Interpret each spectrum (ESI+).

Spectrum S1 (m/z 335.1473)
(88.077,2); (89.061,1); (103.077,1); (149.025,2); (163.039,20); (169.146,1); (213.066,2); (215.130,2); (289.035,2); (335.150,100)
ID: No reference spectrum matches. No confident formula. Fragments with one fitting formula: 89.061 C4H9O2+, 88.077 C4H10NO+. Eluted at 139 s.

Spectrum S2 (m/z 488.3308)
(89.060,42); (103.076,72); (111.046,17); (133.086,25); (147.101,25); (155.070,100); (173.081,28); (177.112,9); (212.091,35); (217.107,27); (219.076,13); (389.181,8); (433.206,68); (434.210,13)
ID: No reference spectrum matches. No confident formula. Fragments with one fitting formula: 111.046 C6H7O2+, 89.060 C4H9O2+. Eluted at 240 s.

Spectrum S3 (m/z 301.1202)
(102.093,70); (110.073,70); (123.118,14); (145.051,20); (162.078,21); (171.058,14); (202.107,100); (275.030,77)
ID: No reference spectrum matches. No confident formula. Fragments with one fitting formula: 123.118 C9H15+, 102.093 C5H12NO+. Eluted at 31 s.

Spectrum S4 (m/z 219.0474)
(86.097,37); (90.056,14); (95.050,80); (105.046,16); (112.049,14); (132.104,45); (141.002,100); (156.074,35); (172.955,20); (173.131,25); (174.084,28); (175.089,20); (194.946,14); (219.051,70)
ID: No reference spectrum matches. No confident formula. Eluted at 34 s.

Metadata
Organism or sample type: Homo sapiens
MS platform: Q Exactive
Study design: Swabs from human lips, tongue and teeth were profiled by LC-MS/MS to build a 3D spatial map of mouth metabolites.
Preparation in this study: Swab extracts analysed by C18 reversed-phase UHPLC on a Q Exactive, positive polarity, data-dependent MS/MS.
Method: C18 RP-UHPLC, Q Exactive, positive mode
Material: mouth swab
Title: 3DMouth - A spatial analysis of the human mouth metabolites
Tags: Human, Swab, Mouth, Teeth
Accession: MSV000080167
